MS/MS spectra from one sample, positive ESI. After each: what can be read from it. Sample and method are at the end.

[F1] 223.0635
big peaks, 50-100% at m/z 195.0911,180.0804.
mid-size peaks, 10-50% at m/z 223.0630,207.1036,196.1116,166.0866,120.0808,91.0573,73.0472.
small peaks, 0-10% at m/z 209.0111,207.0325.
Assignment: Low-mass fragments fit 120.0808 C8H10N+. Commonly read as 120.0808 (phenylalanine immonium), though other structures fit. No confident formula. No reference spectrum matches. tR 1.1 min.

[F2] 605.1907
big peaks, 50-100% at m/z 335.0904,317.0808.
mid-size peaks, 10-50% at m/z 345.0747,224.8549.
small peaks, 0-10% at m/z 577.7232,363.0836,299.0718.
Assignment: Candidate ion formulas, none certain: C27H33N4O10S+ (score 0.14, explains 85%). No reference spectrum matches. tR 1.6 min.

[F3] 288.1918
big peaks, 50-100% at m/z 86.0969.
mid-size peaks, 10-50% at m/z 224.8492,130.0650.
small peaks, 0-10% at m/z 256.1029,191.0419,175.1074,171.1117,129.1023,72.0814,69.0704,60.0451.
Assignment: [M+H]+ of C13H25N3O4; a weak lead is Ile-Gly-Val, CCC(C)C(N)C(=O)NCC(=O)NC(C(=O)O)C(C)C or something close to it. Likely class: Polypeptides. tR 1.9 min.
Fragment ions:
60.0451 C2H6NO+
69.0704 C5H9+
72.0814 C4H10N+
86.0969 C5H12N+
129.1023 C6H13N2O+ loss of C7H13NO3
130.0650 C9H8N+ loss of C4H18N2O4
175.1074 C7H15N2O3+ loss of C6H11NO
Structure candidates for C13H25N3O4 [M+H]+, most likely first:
Ile-Gly-Val, CCC(C)C(N)C(=O)NCC(=O)NC(C(=O)O)C(C)C: 0.54
Leu-Gly-Val, CC(C)CC(N)C(=O)NCC(=O)NC(C(=O)O)C(C)C: 0.06
something else: 0.40

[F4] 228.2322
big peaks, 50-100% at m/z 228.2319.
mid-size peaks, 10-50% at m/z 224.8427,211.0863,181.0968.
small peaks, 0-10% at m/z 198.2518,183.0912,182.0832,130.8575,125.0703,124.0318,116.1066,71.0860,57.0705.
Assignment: Best ion formula, uncertain: C14H30NO+. The call may need more than this one scan. tR 2.0 min.

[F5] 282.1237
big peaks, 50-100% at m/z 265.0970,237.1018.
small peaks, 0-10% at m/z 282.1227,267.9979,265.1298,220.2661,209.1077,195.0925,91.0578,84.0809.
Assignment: Likely formula C16H15N3O2 ([M+H]+, ion C16H16N3O2+). tR 2.1 min.
Fragment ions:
195.0925 C13H11N2+ loss of C3H5NO2
209.1077 C14H13N2+ loss of C2H3NO2
237.1018 C15H13N2O+ loss of CH3NO
265.0970 C16H13N2O2+ loss of NH3
282.1227 C16H16N3O2+ (precursor)
Structure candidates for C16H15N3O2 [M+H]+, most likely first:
O=C1NC(=Cc2c[nH]c3ccccc23)C(=O)N2CCCC12: 0.27
something else: 0.73

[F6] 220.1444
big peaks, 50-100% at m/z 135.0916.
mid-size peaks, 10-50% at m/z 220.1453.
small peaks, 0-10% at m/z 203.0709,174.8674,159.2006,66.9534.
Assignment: Likely formula C12H17N3O ([M+H]+, ion C12H18N3O+). tR 2.2 min.
Fragment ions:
135.0916 C8H11N2+ loss of C4H7NO
220.1453 C12H18N3O+ (precursor)

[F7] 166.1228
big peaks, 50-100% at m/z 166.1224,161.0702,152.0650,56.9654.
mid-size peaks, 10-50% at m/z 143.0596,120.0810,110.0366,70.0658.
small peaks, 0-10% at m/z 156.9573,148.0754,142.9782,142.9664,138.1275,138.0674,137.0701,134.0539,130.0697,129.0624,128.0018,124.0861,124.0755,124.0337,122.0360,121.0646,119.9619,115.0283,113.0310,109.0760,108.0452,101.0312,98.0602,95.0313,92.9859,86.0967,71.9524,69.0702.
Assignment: Best ion formula, uncertain: C10H16NO+. The call may need more than this one scan. Some main peaks are unassigned, so the spectrum may be mixed. tR 2.3 min.

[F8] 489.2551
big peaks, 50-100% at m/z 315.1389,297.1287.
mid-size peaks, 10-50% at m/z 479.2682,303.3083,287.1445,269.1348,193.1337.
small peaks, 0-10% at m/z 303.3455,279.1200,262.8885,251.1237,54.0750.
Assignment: Candidate ion formulas, none certain: C21H37N4O9+ (score 0.21, explains 69%). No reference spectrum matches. tR 2.3 min.

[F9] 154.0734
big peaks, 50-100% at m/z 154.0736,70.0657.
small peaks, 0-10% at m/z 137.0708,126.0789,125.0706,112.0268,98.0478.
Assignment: Precursor loses C3H6 to 112.0268. Low-mass fragments fit 137.0708 C7H9N2O+. No confident formula. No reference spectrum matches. tR 2.6 min.

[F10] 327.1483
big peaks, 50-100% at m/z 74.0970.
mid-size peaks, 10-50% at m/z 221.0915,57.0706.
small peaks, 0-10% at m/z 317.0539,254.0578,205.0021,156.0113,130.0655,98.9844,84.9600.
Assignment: Low-mass fragments fit 74.0970 C4H12N+. Candidate ion formulas, none certain: C14H23N4O3S+ (score 0.38, explains 56%); C22H19N2O+ (score 0.12, explains 39%). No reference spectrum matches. tR 2.9 min.

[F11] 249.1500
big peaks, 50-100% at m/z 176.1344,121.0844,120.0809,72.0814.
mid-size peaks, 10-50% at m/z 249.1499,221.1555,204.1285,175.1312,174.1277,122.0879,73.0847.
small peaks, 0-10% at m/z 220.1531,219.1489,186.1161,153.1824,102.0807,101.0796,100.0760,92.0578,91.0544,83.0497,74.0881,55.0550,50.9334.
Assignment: Precursor loses CO to 221.1555, CH3NO to 204.1285. Low-mass fragments fit 174.1277 C12H16N+, 72.0814 C4H10N+. No confident formula. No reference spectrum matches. tR 3.0 min.

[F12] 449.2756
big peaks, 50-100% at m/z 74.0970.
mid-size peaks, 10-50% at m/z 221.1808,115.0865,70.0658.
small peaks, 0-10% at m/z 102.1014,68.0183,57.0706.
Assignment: Low-mass fragments fit 115.0865 C5H11N2O+, 74.0970 C4H12N+. No confident formula. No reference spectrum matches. tR 3.0 min.

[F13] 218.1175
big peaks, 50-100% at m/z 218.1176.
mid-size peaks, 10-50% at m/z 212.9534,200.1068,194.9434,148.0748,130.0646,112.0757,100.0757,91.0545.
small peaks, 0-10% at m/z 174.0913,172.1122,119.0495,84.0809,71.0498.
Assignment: Likely formula C13H15NO2 ([M+H]+, ion C13H16NO2+). tR 3.2 min.
Fragment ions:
71.0498 C4H7O+ loss of C9H9NO
84.0809 C5H10N+ loss of C8H6O2
91.0545 C7H7+ loss of C6H9NO2
100.0757 C5H10NO+ loss of C8H6O
112.0757 C6H10NO+ loss of C7H6O
119.0495 C8H7O+ loss of C5H9NO
130.0646 C9H8N+ loss of C4H8O2
148.0748 C9H10NO+ loss of C4H6O
172.1122 C12H14N+ loss of CH2O2
174.0913 C11H12NO+ loss of C2H4O
200.1068 C13H14NO+ loss of H2O
218.1176 C13H16NO2+ (precursor)
Structure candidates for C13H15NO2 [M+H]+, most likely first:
1-phenacylpiperidin-2-one, O=C(CN1CCCCC1=O)c1ccccc1: 0.49
O=C1CCCCN1C=Cc1ccccc1O (in silico): 0.04
something else: 0.47

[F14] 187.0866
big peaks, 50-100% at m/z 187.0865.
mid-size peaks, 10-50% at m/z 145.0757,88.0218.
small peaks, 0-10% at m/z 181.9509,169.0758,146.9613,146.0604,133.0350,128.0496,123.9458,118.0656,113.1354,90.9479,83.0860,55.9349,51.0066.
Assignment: Likely formula C11H10N2O ([M+H]+, ion C11H11N2O+). tR 3.3 min.

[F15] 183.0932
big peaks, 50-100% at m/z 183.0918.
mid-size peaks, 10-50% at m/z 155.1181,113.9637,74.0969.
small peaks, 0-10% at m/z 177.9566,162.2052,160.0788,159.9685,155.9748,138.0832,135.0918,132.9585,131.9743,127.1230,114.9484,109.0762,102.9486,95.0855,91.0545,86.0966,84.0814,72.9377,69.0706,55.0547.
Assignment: Low-mass fragments fit 135.0918 C8H11N2+, 95.0855 C7H11+, 91.0545 C7H7+, 55.0547 C4H7+. Commonly read as 91.0545 (benzyl or tropylium), though other structures fit. No confident formula. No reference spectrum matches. tR 3.3 min.

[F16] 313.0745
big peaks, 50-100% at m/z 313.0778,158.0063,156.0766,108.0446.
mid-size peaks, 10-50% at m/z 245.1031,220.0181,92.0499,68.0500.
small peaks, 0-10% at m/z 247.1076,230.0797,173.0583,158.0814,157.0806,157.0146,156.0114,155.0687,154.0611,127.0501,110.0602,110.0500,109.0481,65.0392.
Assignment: Low-mass fragments fit 156.0766 C6H10N3O2+, 154.0611 C6H8N3O2+, 108.0446 C6H6NO+, 92.0499 C6H6N+, 68.0500 C4H6N+. Candidate ion formulas, none certain: C9H14N4NaO7+ (score 0.26, explains 70%). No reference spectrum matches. tR 3.4 min.

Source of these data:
Organism: Bacillus subtilis
Instrument: Q Exactive HF
Preparation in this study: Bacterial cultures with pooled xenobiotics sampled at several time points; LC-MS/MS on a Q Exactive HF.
Run details: method: Q Exactive HF; time: time point 3
Study: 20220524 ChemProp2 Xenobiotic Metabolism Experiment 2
